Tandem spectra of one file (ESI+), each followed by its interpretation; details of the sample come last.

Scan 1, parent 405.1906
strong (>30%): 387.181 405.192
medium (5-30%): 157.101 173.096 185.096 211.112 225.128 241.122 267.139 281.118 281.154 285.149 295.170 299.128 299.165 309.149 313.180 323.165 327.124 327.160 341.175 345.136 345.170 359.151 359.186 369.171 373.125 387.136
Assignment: Likely formula C22H28O7 ([M+H]+, ion C22H29O7+). Observed at 387 s.
Peaks:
- m/z 157.101 C12H13+
- m/z 173.096 C12H13O+
- m/z 185.096 C13H13O+
- m/z 211.112 C15H15O+ loss of C7H14O6
- m/z 225.128 C16H17O+ loss of C6H12O6
- m/z 241.122 C16H17O2+ loss of C6H12O5
- m/z 267.139 C18H19O2+ loss of C4H10O5
- m/z 281.154 C19H21O2+ loss of C3H8O5
- m/z 285.149 C18H21O3+ loss of C4H8O4
- m/z 295.170 C20H23O2+ loss of C2H6O5
- m/z 299.128 C18H19O4+ loss of C4H10O3
- m/z 299.165 C19H23O3+ loss of C3H6O4
- m/z 309.149 C20H21O3+ loss of C2H8O4
- m/z 313.180 C20H25O3+ loss of C2H4O4
- m/z 323.165 C21H23O3+ loss of CH6O4
- m/z 327.124 C19H19O5+ loss of C3H10O2
- m/z 327.160 C20H23O4+ loss of C2H6O3
- m/z 341.175 C21H25O4+ loss of CH2O2 + H2O
- m/z 345.170 C20H25O5+ loss of C2H4O2
- m/z 359.151 C20H23O6+ loss of C2H6O
- m/z 359.186 C21H27O5+ loss of CH2O2
- m/z 369.171 C22H25O5+ loss of 2 H2O
- m/z 387.181 C22H27O6+ loss of H2O
- m/z 405.192 C22H29O7+ precursor

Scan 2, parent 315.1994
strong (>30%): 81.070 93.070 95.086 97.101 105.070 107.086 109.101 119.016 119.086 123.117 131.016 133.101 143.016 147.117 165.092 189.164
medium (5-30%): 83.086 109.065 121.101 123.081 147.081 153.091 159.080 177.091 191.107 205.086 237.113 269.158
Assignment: Losses from the precursor: C2H6O to 269.158. Formula candidates: C17H31O3S+ 0.58. Assuming C17H31O3S+: fragments: 269.158 C15H25O2S+, 189.164 C14H21+, 165.092 C10H13O2+, 159.080 C11H11O+, 153.091 C9H13O2+, 147.117 C11H15+, 147.081 C10H11O+, 143.016 C6H7O2S+, 133.101 C10H13+, 131.016 C5H7O2S+, 123.117 C9H15+, 123.081 C8H11O+, 121.101 C9H13+, 119.086 C9H11+, 119.016 C4H7O2S+, 109.101 C8H13+, 109.065 C7H9O+, 107.086 C8H11+, 105.070 C8H9+, 97.101 C7H13+, 95.086 C7H11+, 93.070 C7H9+, 83.086 C6H11+, 81.070 C6H9+. Observed at 371 s.

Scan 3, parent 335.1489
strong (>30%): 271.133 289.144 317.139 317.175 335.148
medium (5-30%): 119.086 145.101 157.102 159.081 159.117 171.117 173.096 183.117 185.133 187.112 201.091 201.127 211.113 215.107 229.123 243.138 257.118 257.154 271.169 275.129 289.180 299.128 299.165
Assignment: Likely formula C18H22O6 ([M+H]+, ion C18H23O6+). Observed at 389 s.
Peaks:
- m/z 119.086 C9H11+
- m/z 145.101 C11H13+ loss of C7H10O6
- m/z 157.102 C12H13+ loss of C6H10O6
- m/z 159.081 C11H11O+ loss of C7H12O5
- m/z 159.117 C12H15+ loss of C6H8O6
- m/z 171.117 C13H15+ loss of C5H8O6
- m/z 173.096 C12H13O+ loss of C6H10O5
- m/z 183.117 C14H15+ loss of C4H8O6
- m/z 185.133 C14H17+ loss of C4H6O6
- m/z 187.112 C13H15O+ loss of C5H8O5
- m/z 201.091 C13H13O2+ loss of C5H10O4
- m/z 201.127 C14H17O+ loss of C4H6O5
- m/z 211.113 C15H15O+ loss of C3H8O5
- m/z 215.107 C14H15O2+ loss of C4H8O4
- m/z 229.123 C15H17O2+ loss of C3H6O4
- m/z 243.138 C16H19O2+ loss of C2H4O4
- m/z 257.118 C16H17O3+ loss of C2H6O3
- m/z 257.154 C17H21O2+ loss of CH2O4
- m/z 271.133 C17H19O3+ loss of CH2O2 + H2O
- m/z 275.129 C16H19O4+ loss of C2H4O2
- m/z 289.144 C17H21O4+ loss of CH2O2
- m/z 299.128 C18H19O4+ loss of 2 H2O
- m/z 317.139 C18H21O5+ loss of H2O
- m/z 335.148 C18H23O6+ precursor

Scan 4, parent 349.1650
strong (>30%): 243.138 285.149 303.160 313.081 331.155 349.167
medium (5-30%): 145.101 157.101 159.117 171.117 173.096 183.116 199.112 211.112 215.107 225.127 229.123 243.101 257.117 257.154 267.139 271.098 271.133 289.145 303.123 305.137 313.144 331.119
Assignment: Likely formula C19H24O6 ([M+H]+, ion C19H25O6+). Observed at 350 s.
Peaks:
- m/z 145.101 C11H13+
- m/z 157.101 C12H13+ loss of C7H12O6
- m/z 159.117 C12H15+ loss of C7H10O6
- m/z 171.117 C13H15+ loss of C6H10O6
- m/z 173.096 C12H13O+ loss of C7H12O5
- m/z 183.116 C14H15+ loss of C5H10O6
- m/z 199.112 C14H15O+ loss of C5H10O5
- m/z 211.112 C15H15O+ loss of C4H10O5
- m/z 215.107 C14H15O2+ loss of C5H10O4
- m/z 225.127 C16H17O+ loss of C3H8O5
- m/z 229.123 C15H17O2+ loss of C4H8O4
- m/z 243.138 C16H19O2+ loss of C3H6O4
- m/z 257.117 C16H17O3+ loss of C3H8O3
- m/z 257.154 C17H21O2+ loss of C2H4O4
- m/z 267.139 C18H19O2+ loss of CH6O4
- m/z 271.098 C16H15O4+ loss of C3H10O2
- m/z 271.133 C17H19O3+ loss of C2H6O3
- m/z 285.149 C18H21O3+ loss of CH2O2 + H2O
- m/z 289.145 C17H21O4+ loss of C2H4O2
- m/z 303.123 C17H19O5+ loss of C2H6O
- m/z 303.160 C18H23O4+ loss of CH2O2
- m/z 313.144 C19H21O4+ loss of 2 H2O
- m/z 331.155 C19H23O5+ loss of H2O
- m/z 349.167 C19H25O6+ precursor

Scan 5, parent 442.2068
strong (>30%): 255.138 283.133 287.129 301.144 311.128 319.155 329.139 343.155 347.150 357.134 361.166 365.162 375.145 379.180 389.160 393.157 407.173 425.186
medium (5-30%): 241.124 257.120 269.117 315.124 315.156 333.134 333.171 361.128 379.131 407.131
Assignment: Likely formula C21H28O9 ([M+NH4]+, ion C21H32NO9+). Observed at 371 s.
Peaks:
- m/z 283.133 C18H19O3+ loss of C3H13NO6
- m/z 301.144 C18H21O4+ loss of C3H11NO5
- m/z 311.128 C19H19O4+ loss of C2H13NO5
- m/z 315.124 C18H19O5+ loss of C3H13NO4
- m/z 319.155 C18H23O5+ loss of C3H9NO4
- m/z 329.139 C19H21O5+ loss of C2H11NO4
- m/z 333.134 C18H21O6+ loss of C3H11NO3
- m/z 333.171 C19H25O5+ loss of C2H7NO4
- m/z 343.155 C20H23O5+ loss of CH9NO4
- m/z 347.150 C19H23O6+ loss of C2H9NO3
- m/z 357.134 C20H21O6+ loss of CH11NO3
- m/z 361.128 C19H21O7+ loss of C2H11NO2
- m/z 361.166 C20H25O6+ loss of CH7NO3
- m/z 375.145 C20H23O7+ loss of CH9NO2
- m/z 389.160 C21H25O7+ loss of 2 H2O + NH3

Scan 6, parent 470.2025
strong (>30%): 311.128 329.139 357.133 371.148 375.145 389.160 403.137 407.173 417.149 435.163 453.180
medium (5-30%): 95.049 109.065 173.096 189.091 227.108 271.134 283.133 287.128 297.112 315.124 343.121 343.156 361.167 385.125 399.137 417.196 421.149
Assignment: Likely formula C22H28O10 ([M+NH4]+, ion C22H32NO10+). Observed at 345 s.
Peaks:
- m/z 95.049 C6H7O+
- m/z 109.065 C7H9O+
- m/z 173.096 C12H13O+
- m/z 189.091 C12H13O2+
- m/z 227.108 C15H15O2+
- m/z 271.134 C17H19O3+ loss of C5H13NO7
- m/z 287.128 C17H19O4+ loss of C5H13NO6
- m/z 311.128 C19H19O4+ loss of C3H13NO6
- m/z 329.139 C19H21O5+ loss of C3H11NO5
- m/z 343.156 C20H23O5+ loss of C2H9NO5
- m/z 357.133 C20H21O6+ loss of C2H11NO4
- m/z 361.167 C20H25O6+ loss of C2H7NO4
- m/z 371.148 C21H23O6+ loss of CH9NO4
- m/z 375.145 C20H23O7+ loss of C2H9NO3
- m/z 389.160 C21H25O7+ loss of CH7NO3
- m/z 421.149 C21H25O9+ loss of CH7NO

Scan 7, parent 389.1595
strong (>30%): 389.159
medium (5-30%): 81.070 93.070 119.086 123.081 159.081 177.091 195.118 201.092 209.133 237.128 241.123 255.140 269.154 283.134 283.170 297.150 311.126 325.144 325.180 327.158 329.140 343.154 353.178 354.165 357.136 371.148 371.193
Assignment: Ion formula C21H25O7+; adduct and structure open. Observed at 367 s.
Peaks:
- m/z 81.070 C6H9+
- m/z 93.070 C7H9+
- m/z 119.086 C9H11+
- m/z 123.081 C8H11O+
- m/z 159.081 C11H11O+
- m/z 177.091 C11H13O2+
- m/z 195.118 C15H15+ loss of C6H10O7
- m/z 201.092 C13H13O2+ loss of C8H12O5
- m/z 209.133 C16H17+ loss of C5H8O7
- m/z 237.128 C17H17O+ loss of C4H8O6
- m/z 241.123 C16H17O2+ loss of C5H8O5
- m/z 269.154 C18H21O2+ loss of C3H4O5
- m/z 283.134 C18H19O3+ loss of C3H6O4
- m/z 283.170 C19H23O2+ loss of C2H2O5
- m/z 297.150 C19H21O3+ loss of C2H4O4
- m/z 325.144 C20H21O4+ loss of CH2O2 + H2O
- m/z 343.154 C20H23O5+ loss of CH2O2
- m/z 389.159 C21H25O7+ precursor

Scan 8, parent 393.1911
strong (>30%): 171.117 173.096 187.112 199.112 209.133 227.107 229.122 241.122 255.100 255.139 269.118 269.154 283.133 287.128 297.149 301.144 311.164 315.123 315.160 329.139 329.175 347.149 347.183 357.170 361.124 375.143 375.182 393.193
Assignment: Likely formula C21H28O7 ([M+H]+, ion C21H29O7+). Observed at 385 s.
Peaks:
- m/z 171.117 C13H15+
- m/z 173.096 C12H13O+
- m/z 187.112 C13H15O+
- m/z 199.112 C14H15O+ loss of C7H14O6
- m/z 209.133 C16H17+ loss of C5H12O7
- m/z 227.107 C15H15O2+ loss of C6H14O5
- m/z 229.122 C15H17O2+ loss of C6H12O5
- m/z 241.122 C16H17O2+ loss of C5H12O5
- m/z 255.139 C17H19O2+ loss of C4H10O5
- m/z 269.154 C18H21O2+ loss of C3H8O5
- m/z 283.133 C18H19O3+ loss of C3H10O4
- m/z 287.128 C17H19O4+ loss of C4H10O3
- m/z 297.149 C19H21O3+ loss of C2H8O4
- m/z 301.144 C18H21O4+ loss of C3H8O3
- m/z 311.164 C20H23O3+ loss of CH6O4
- m/z 315.123 C18H19O5+ loss of C3H10O2
- m/z 315.160 C19H23O4+ loss of C2H6O3
- m/z 329.139 C19H21O5+ loss of C2H8O2
- m/z 329.175 C20H25O4+ loss of CH2O2 + H2O
- m/z 347.149 C19H23O6+ loss of C2H6O
- m/z 357.170 C21H25O5+ loss of 2 H2O
- m/z 375.182 C21H27O6+ loss of H2O
- m/z 393.193 C21H29O7+ precursor

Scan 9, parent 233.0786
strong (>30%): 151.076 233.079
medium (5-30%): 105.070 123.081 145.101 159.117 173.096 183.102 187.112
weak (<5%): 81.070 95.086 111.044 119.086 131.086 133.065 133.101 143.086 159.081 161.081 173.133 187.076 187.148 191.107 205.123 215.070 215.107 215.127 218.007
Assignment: Likely formula C11H14O4 ([M+Na]+, ion C11H14NaO4+). Observed at 346 s.
Peaks:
- m/z 95.086 C7H11+ loss of C4H3NaO4
- m/z 105.070 C8H9+ loss of C3H5NaO4
- m/z 111.044 C6H7O2+ loss of C5H7NaO2
- m/z 119.086 C9H11+ loss of C2H3NaO4
- m/z 123.081 C8H11O+ loss of C3H3NaO3
- m/z 131.086 C10H11+ loss of CH3NaO4
- m/z 133.065 C9H9O+ loss of C2H5NaO3
- m/z 151.076 C9H11O2+ loss of C2H3NaO2
- m/z 159.081 C11H11O+ loss of H3NaO3
- m/z 161.081 C7H13O4+ loss of C4HNa
- m/z 233.079 C11H14NaO4+ precursor

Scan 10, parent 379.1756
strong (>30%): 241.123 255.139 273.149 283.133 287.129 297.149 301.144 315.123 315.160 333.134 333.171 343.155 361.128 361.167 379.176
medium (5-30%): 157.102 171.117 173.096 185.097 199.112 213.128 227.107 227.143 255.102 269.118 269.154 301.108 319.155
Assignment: Likely formula C20H26O7 ([M+H]+, ion C20H27O7+). Observed at 355 s.
Peaks:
- m/z 157.102 C12H13+
- m/z 171.117 C13H15+
- m/z 173.096 C12H13O+
- m/z 185.097 C13H13O+ loss of C7H14O6
- m/z 199.112 C14H15O+ loss of C6H12O6
- m/z 213.128 C15H17O+ loss of C5H10O6
- m/z 227.107 C15H15O2+ loss of C5H12O5
- m/z 227.143 C16H19O+ loss of C4H8O6
- m/z 241.123 C16H17O2+ loss of C4H10O5
- m/z 255.139 C17H19O2+ loss of C3H8O5
- m/z 269.118 C17H17O3+ loss of C3H10O4
- m/z 269.154 C18H21O2+ loss of C2H6O5
- m/z 273.149 C17H21O3+ loss of C3H6O4
- m/z 283.133 C18H19O3+ loss of C2H8O4
- m/z 287.129 C17H19O4+ loss of C3H8O3
- m/z 297.149 C19H21O3+ loss of CH6O4
- m/z 301.108 C17H17O5+ loss of C3H10O2
- m/z 301.144 C18H21O4+ loss of C2H6O3
- m/z 315.123 C18H19O5+ loss of C2H8O2
- m/z 315.160 C19H23O4+ loss of CH2O2 + H2O
- m/z 319.155 C18H23O5+ loss of C2H4O2
- m/z 333.134 C18H21O6+ loss of C2H6O
- m/z 333.171 C19H25O5+ loss of CH2O2
- m/z 343.155 C20H23O5+ loss of 2 H2O
- m/z 379.176 C20H27O7+ precursor

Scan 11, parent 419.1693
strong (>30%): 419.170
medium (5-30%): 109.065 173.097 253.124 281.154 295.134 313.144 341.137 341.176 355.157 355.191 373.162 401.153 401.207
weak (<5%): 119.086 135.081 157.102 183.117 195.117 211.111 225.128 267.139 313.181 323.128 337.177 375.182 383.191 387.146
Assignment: Ion formula C22H27O8+; adduct and structure open. Observed at 392 s.
Peaks:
- m/z 109.065 C7H9O+
- m/z 119.086 C9H11+
- m/z 135.081 C9H11O+
- m/z 157.102 C12H13+
- m/z 173.097 C12H13O+
- m/z 183.117 C14H15+
- m/z 195.117 C15H15+
- m/z 211.111 C15H15O+
- m/z 225.128 C16H17O+ loss of C6H10O7
- m/z 253.124 C17H17O2+ loss of C5H10O6
- m/z 267.139 C18H19O2+ loss of C4H8O6
- m/z 281.154 C19H21O2+ loss of C3H6O6
- m/z 295.134 C19H19O3+ loss of C3H8O5
- m/z 313.144 C19H21O4+ loss of C3H6O4
- m/z 313.181 C20H25O3+ loss of C2H2O5
- m/z 323.128 C20H19O4+ loss of C2H8O4
- m/z 341.176 C21H25O4+ loss of CH2O4
- m/z 375.182 C21H27O6+ loss of CO2
- m/z 387.146 C21H23O7+ loss of CH4O
- m/z 419.170 C22H27O8+ precursor

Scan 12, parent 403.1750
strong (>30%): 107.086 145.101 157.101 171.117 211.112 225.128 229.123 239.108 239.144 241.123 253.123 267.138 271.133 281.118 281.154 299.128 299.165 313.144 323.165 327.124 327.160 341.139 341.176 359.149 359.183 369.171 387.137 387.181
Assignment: Ion formula C22H27O7+; adduct and structure open. A better scan would help confirm this. Observed at 379 s.
Peaks:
- m/z 107.086 C8H11+
- m/z 145.101 C11H13+
- m/z 157.101 C12H13+
- m/z 171.117 C13H15+
- m/z 211.112 C15H15O+ loss of C7H12O6
- m/z 225.128 C16H17O+ loss of C6H10O6
- m/z 229.123 C15H17O2+ loss of C7H10O5
- m/z 239.108 C16H15O2+ loss of C6H12O5
- m/z 239.144 C17H19O+ loss of C5H8O6
- m/z 241.123 C16H17O2+ loss of C6H10O5
- m/z 253.123 C17H17O2+ loss of C5H10O5
- m/z 267.138 C18H19O2+ loss of C4H8O5
- m/z 271.133 C17H19O3+ loss of C5H8O4
- m/z 281.118 C18H17O3+ loss of C4H10O4
- m/z 281.154 C19H21O2+ loss of C3H6O5
- m/z 299.128 C18H19O4+ loss of C4H8O3
- m/z 299.165 C19H23O3+ loss of C3H4O4
- m/z 313.144 C19H21O4+ loss of C3H6O3
- m/z 323.165 C21H23O3+ loss of CH4O4
- m/z 327.124 C19H19O5+ loss of C3H8O2
- m/z 327.160 C20H23O4+ loss of C2H4O3
- m/z 341.139 C20H21O5+ loss of C2H6O2
- m/z 341.176 C21H25O4+ loss of CH2O3
- m/z 359.149 C20H23O6+ loss of C2H4O
Chance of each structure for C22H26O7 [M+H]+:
- C=CCOC(=O)C1C2C3(C)C(=O)OC2(C(O)C2OC23)C2CCC3(O)CC12CC3=C 0.05
- CC(C)C12OC1C1OC13C1(C)CCC4=C(COC4=O)C1CC(C)C31OC(=O)OC21 0.03
- C=C1C(=O)C23C(=O)C(O)C4C(C)(C)C5OCC4(C(=O)C5=COC)C2CCC1C3O 0.03
- other 0.89

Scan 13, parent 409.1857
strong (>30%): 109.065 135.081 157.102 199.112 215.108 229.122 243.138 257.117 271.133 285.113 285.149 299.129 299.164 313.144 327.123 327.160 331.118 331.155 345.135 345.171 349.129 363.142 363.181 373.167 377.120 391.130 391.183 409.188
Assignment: Likely formula C21H28O8 ([M+H]+, ion C21H29O8+). Observed at 342 s.
Peaks:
- m/z 109.065 C7H9O+
- m/z 135.081 C9H11O+
- m/z 157.102 C12H13+
- m/z 199.112 C14H15O+
- m/z 215.108 C14H15O2+ loss of C7H14O6
- m/z 229.122 C15H17O2+ loss of C6H12O6
- m/z 243.138 C16H19O2+ loss of C5H10O6
- m/z 257.117 C16H17O3+ loss of C5H12O5
- m/z 271.133 C17H19O3+ loss of C4H10O5
- m/z 285.149 C18H21O3+ loss of C3H8O5
- m/z 299.129 C18H19O4+ loss of C3H10O4
- m/z 299.164 C19H23O3+ loss of C2H6O5
- m/z 313.144 C19H21O4+ loss of C2H8O4
- m/z 327.123 C19H19O5+ loss of C2H10O3
- m/z 327.160 C20H23O4+ loss of CH6O4
- m/z 331.118 C18H19O6+ loss of C3H10O2
- m/z 331.155 C19H23O5+ loss of C2H6O3
- m/z 345.135 C19H21O6+ loss of C2H8O2
- m/z 345.171 C20H25O5+ loss of CH2O2 + H2O
- m/z 349.129 C18H21O7+ loss of C3H8O
- m/z 363.181 C20H27O6+ loss of CH2O2
- m/z 373.167 C21H25O6+ loss of 2 H2O
- m/z 409.188 C21H29O8+ precursor

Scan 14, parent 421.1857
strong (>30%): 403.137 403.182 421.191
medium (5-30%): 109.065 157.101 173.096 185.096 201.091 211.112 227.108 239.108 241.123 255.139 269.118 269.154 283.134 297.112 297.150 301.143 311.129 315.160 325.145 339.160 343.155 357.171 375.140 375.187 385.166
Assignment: Tentative composition C22H29O8+. Observed at 347 s.
Peaks:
- m/z 109.065 C7H9O+
- m/z 157.101 C12H13+
- m/z 173.096 C12H13O+
- m/z 185.096 C13H13O+
- m/z 201.091 C13H13O2+
- m/z 211.112 C15H15O+
- m/z 227.108 C15H15O2+ loss of C7H14O6
- m/z 239.108 C16H15O2+ loss of C6H14O6
- m/z 241.123 C16H17O2+ loss of C6H12O6
- m/z 255.139 C17H19O2+ loss of C5H10O6
- m/z 269.118 C17H17O3+ loss of C5H12O5
- m/z 269.154 C18H21O2+ loss of C4H8O6
- m/z 283.134 C18H19O3+ loss of C4H10O5
- m/z 297.150 C19H21O3+ loss of C3H8O5
- m/z 301.143 C18H21O4+ loss of C4H8O4
- m/z 311.129 C19H19O4+ loss of C3H10O4
- m/z 315.160 C19H23O4+ loss of C3H6O4
- m/z 325.145 C20H21O4+ loss of C2H8O4
- m/z 339.160 C21H23O4+ loss of CH6O4
- m/z 343.155 C20H23O5+ loss of C2H6O3
- m/z 357.171 C21H25O5+ loss of CH2O2 + H2O
- m/z 385.166 C22H25O6+ loss of 2 H2O
- m/z 421.191 C22H29O8+ precursor

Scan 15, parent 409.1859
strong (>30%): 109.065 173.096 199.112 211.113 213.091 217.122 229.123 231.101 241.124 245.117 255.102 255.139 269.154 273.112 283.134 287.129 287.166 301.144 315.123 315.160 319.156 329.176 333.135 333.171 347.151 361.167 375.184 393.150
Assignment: Tentative composition C21H29O8+. Observed at 386 s.
Peaks:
- m/z 109.065 C7H9O+
- m/z 173.096 C12H13O+
- m/z 199.112 C14H15O+
- m/z 211.113 C15H15O+ loss of C6H14O7
- m/z 213.091 C14H13O2+ loss of C7H16O6
- m/z 217.122 C14H17O2+ loss of C7H12O6
- m/z 229.123 C15H17O2+ loss of C6H12O6
- m/z 245.117 C15H17O3+ loss of C6H12O5
- m/z 255.139 C17H19O2+ loss of C4H10O6
- m/z 269.154 C18H21O2+ loss of C3H8O6
- m/z 273.112 C16H17O4+ loss of C5H12O4
- m/z 283.134 C18H19O3+ loss of C3H10O5
- m/z 287.129 C17H19O4+ loss of C4H10O4
- m/z 287.166 C18H23O3+ loss of C3H6O5
- m/z 301.144 C18H21O4+ loss of C3H8O4
- m/z 315.123 C18H19O5+ loss of C3H10O3
- m/z 315.160 C19H23O4+ loss of C2H6O4
- m/z 319.156 C18H23O5+ loss of C3H6O3
- m/z 329.176 C20H25O4+ loss of CH4O4
- m/z 333.135 C18H21O6+ loss of C3H8O2
- m/z 333.171 C19H25O5+ loss of C2H4O3
- m/z 347.151 C19H23O6+ loss of C2H6O2

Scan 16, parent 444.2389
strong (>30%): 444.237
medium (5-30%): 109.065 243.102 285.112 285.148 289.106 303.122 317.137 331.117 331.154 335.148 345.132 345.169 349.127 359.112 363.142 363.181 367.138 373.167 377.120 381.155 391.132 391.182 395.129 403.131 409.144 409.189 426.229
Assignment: Tentative composition C25H34NO6+. A better scan would help confirm this. Observed at 348 s.

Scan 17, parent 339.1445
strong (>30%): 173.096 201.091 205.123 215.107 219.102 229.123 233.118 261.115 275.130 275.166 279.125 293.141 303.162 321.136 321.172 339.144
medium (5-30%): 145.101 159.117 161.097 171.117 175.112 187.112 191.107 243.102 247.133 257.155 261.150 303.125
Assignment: Likely formula C17H22O7 ([M+H]+, ion C17H23O7+). Observed at 378 s.
Peaks:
- m/z 145.101 C11H13+ loss of C6H10O7
- m/z 159.117 C12H15+ loss of C5H8O7
- m/z 161.097 C11H13O+ loss of C6H10O6
- m/z 171.117 C13H15+ loss of C4H8O7
- m/z 173.096 C12H13O+ loss of C5H10O6
- m/z 175.112 C12H15O+ loss of C5H8O6
- m/z 187.112 C13H15O+ loss of C4H8O6
- m/z 191.107 C12H15O2+ loss of C5H8O5
- m/z 201.091 C13H13O2+ loss of C4H10O5
- m/z 205.123 C13H17O2+ loss of C4H6O5
- m/z 215.107 C14H15O2+ loss of C3H8O5
- m/z 219.102 C13H15O3+ loss of C4H8O4
- m/z 229.123 C15H17O2+ loss of C2H6O5
- m/z 233.118 C14H17O3+ loss of C3H6O4
- m/z 243.102 C15H15O3+ loss of C2H8O4
- m/z 247.133 C15H19O3+ loss of C2H4O4
- m/z 339.144 C17H23O7+ precursor

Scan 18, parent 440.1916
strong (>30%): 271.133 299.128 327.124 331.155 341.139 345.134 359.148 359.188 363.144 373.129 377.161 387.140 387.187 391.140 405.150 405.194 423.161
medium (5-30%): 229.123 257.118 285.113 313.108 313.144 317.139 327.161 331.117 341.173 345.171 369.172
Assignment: Likely formula C21H26O9 ([M+NH4]+, ion C21H30NO9+). Observed at 359 s.
Peaks:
- m/z 229.123 C15H17O2+
- m/z 257.118 C16H17O3+ loss of C5H13NO6
- m/z 271.133 C17H19O3+ loss of C4H11NO6
- m/z 299.128 C18H19O4+ loss of C3H11NO5
- m/z 313.108 C18H17O5+ loss of C3H13NO4
- m/z 313.144 C19H21O4+ loss of C2H9NO5
- m/z 317.139 C18H21O5+ loss of C3H9NO4
- m/z 327.124 C19H19O5+ loss of C2H11NO4
- m/z 327.161 C20H23O4+ loss of CH7NO5
- m/z 331.117 C18H19O6+ loss of C3H11NO3
- m/z 331.155 C19H23O5+ loss of C2H7NO4
- m/z 341.139 C20H21O5+ loss of CH9NO4
- m/z 345.134 C19H21O6+ loss of C2H9NO3
- m/z 345.171 C20H25O5+ loss of CH5NO4
- m/z 359.148 C20H23O6+ loss of CH7NO3
- m/z 363.144 C19H23O7+ loss of C2H7NO2
- m/z 373.129 C20H21O7+ loss of CH9NO2
- m/z 377.161 C20H25O7+ loss of CH5NO2
- m/z 391.140 C20H23O8+ loss of CH7NO

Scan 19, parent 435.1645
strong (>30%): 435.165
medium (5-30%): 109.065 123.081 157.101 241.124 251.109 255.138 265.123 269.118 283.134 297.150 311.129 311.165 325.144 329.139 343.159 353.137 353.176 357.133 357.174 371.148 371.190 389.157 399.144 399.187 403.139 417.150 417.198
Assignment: Likely formula C22H26O9 ([M+H]+, ion C22H27O9+). Observed at 344 s.
Peaks:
- m/z 109.065 C7H9O+
- m/z 123.081 C8H11O+
- m/z 157.101 C12H13+
- m/z 255.138 C17H19O2+ loss of C5H8O7
- m/z 265.123 C18H17O2+ loss of C4H10O7
- m/z 269.118 C17H17O3+ loss of C5H10O6
- m/z 283.134 C18H19O3+ loss of C4H8O6
- m/z 297.150 C19H21O3+ loss of C3H6O6
- m/z 311.129 C19H19O4+ loss of C3H8O5
- m/z 311.165 C20H23O3+ loss of C2H4O6
- m/z 325.144 C20H21O4+ loss of C2H6O5
- m/z 329.139 C19H21O5+ loss of C3H6O4
- m/z 357.133 C20H21O6+ loss of C2H6O3
- m/z 399.144 C22H23O7+ loss of 2 H2O
- m/z 403.139 C21H23O8+ loss of CH4O
- m/z 435.165 C22H27O9+ precursor

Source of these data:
Source given for the study: environmental samples
Acquired on: Q Exactive
Preparation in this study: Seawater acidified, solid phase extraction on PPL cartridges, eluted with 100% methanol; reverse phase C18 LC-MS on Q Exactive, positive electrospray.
Extract: solid phase extraction (PPL), methanol
Material: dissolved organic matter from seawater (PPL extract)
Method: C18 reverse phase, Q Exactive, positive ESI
Study: Lab ETNP 2017 and 2018
Keywords: DOM, marine metabolomes
